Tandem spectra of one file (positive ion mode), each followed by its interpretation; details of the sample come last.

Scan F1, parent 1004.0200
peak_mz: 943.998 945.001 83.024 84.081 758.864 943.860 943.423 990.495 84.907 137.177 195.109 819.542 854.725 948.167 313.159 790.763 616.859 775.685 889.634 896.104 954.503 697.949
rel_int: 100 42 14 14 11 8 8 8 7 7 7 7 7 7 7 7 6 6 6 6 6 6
Mass differences fit C2H4O2 to 943.998. Fragments with one fitting formula: 84.081 C5H10N+, 83.024 C3H3N2O+. No confident formula. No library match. tR 1.5 min.

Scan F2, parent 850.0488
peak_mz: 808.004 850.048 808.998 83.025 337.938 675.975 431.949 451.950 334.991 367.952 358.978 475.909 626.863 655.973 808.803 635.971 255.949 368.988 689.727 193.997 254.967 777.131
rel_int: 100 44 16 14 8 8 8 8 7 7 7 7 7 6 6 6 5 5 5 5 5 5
Mass differences fit C3H6 to 808.004. Fragments with one fitting formula: 83.025 C3H3N2O+. No confident formula. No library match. tR 2.0 min.

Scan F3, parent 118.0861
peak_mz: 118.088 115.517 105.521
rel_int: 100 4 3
Tentative composition C5H12NO2+. This scan alone may not settle the call. tR 3.6 min.

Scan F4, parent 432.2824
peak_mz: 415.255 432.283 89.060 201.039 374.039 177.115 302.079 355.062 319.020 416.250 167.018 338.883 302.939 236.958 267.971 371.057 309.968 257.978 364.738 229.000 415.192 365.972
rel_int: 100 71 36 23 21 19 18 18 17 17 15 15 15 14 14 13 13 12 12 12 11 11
Mass differences fit NH3 to 415.255. Fragments with one fitting formula: 89.060 C4H9O2+. No confident formula. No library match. tR 3.7 min.

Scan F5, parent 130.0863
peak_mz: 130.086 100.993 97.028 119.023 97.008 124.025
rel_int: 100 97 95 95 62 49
The ion is C6H12NO2+. tR 4.6 min.

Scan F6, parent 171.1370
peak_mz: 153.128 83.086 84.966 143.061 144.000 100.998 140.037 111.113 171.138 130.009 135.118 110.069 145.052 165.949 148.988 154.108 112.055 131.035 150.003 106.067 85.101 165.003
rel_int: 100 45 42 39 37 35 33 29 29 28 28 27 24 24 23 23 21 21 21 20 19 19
Tentative composition C10H19O2+. tR 4.9 min.

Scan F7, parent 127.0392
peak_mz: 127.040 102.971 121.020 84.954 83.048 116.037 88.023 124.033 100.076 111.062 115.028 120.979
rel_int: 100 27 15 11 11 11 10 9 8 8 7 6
Tentative composition C6H7O3+. tR 5.0 min.

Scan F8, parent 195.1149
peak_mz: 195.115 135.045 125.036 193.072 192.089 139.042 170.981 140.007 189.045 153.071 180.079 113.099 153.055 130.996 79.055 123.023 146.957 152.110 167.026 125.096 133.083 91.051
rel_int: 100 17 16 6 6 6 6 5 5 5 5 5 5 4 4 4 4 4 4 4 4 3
Mass differences fit HNCO to 152.110. Fragments with one fitting formula: 79.055 C6H7+. No confident formula. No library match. tR 5.4 min.

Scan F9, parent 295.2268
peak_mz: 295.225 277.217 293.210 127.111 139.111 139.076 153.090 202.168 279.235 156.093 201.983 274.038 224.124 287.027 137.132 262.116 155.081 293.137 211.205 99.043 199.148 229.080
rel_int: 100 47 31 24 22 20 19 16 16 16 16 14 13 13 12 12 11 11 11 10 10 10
The ion is C18H31O3+. tR 5.4 min.

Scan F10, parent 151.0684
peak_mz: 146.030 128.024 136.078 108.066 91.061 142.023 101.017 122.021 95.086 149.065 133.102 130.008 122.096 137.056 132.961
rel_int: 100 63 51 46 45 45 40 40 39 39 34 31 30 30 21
No confident formula. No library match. tR 5.5 min.

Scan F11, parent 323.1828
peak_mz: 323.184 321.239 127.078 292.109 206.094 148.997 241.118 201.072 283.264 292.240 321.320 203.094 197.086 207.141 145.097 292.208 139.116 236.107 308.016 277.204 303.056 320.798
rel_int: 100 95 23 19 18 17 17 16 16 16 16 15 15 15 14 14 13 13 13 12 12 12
No confident formula. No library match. tR 5.6 min.

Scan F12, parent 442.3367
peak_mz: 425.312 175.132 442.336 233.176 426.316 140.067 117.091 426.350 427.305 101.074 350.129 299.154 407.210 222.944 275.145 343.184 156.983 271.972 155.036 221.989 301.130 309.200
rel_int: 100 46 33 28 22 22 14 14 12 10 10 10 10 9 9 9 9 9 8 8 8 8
Tentative composition C21H48NO8+. Another ion of the same compound would help confirm this. tR 5.7 min.
Fragment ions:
  442.336 C21H48NO8+ (precursor)
  425.312 C21H45O8+ loss of NH3
  233.176 C12H25O4+
  117.091 C6H13O2+

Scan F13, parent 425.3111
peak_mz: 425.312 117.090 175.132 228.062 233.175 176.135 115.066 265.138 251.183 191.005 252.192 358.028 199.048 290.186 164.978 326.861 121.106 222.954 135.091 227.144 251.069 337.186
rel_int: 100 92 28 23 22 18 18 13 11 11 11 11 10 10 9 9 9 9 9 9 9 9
[M+H]+ of C21H44O8; best candidate, uncertain: PPG (7), CC(O)COC(C)COC(C)COC(C)COC(C)COC(C)COC(C)CO. tR 5.7 min.

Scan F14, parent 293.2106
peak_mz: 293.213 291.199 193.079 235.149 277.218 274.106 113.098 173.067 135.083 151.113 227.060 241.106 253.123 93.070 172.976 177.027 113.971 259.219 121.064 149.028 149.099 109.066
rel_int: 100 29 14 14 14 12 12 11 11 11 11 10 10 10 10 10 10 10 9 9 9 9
Tentative composition C18H29O3+. tR 5.8 min.

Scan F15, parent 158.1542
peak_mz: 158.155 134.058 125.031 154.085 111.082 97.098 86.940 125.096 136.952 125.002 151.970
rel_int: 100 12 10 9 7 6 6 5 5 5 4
Tentative composition C9H20NO+. This scan alone may not settle the call. tR 6.0 min.

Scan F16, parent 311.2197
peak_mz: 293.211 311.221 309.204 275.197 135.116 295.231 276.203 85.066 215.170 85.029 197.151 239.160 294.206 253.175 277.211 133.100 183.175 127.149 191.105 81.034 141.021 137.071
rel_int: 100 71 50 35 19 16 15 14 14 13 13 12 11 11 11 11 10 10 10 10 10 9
Tentative composition C18H31O4+. This scan alone may not settle the call. tR 6.0 min.

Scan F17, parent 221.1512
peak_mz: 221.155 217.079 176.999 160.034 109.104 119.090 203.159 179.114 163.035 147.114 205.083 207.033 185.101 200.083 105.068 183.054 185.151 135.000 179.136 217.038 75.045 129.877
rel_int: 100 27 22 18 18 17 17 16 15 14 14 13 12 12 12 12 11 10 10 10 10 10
Fragments with one fitting formula: 75.045 C3H7O2+. No confident formula. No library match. tR 6.1 min.

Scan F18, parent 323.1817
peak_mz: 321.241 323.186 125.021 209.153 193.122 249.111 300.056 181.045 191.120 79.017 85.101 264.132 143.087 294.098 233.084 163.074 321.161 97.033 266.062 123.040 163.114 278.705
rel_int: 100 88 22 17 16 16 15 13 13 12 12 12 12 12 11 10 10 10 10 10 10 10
Fragments with one fitting formula: 143.087 C11H11+, 85.101 C6H13+. No confident formula. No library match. tR 6.1 min.

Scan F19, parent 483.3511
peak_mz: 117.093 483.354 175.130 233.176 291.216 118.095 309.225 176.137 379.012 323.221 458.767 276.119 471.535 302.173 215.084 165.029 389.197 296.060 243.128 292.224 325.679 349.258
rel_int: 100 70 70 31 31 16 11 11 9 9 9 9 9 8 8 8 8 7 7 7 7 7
Tentative composition C24H51O9+. Much of the strong signal is not assigned to this ion. tR 6.1 min.

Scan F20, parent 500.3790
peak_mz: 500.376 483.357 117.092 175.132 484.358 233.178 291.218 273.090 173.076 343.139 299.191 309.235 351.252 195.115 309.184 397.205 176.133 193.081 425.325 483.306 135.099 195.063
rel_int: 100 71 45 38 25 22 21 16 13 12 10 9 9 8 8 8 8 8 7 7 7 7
Tentative composition C24H54NO9+. Another ion of the same compound would help confirm this. tR 6.2 min.
Fragment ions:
  500.376 C24H54NO9+ (precursor)
  483.357 C24H51O9+ loss of NH3
  233.178 C15H23NO+•
  175.132 C9H19O3+
  117.092 C6H13O2+

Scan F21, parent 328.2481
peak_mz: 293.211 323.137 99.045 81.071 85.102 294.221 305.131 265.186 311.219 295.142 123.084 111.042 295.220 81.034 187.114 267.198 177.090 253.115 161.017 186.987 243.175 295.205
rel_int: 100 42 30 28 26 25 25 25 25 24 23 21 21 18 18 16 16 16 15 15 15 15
Tentative composition C18H34NO4+. Much of the strong signal is not assigned to this ion. tR 6.2 min.

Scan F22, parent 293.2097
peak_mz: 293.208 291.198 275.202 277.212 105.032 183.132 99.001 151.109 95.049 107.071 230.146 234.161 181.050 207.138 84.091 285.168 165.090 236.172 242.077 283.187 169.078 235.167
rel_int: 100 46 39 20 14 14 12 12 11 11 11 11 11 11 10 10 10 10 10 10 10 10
Fragments with one fitting formula: 107.071 C4H11O3+. No confident formula. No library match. tR 6.2 min.

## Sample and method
Instrument: maXis
Run type: blank
Title: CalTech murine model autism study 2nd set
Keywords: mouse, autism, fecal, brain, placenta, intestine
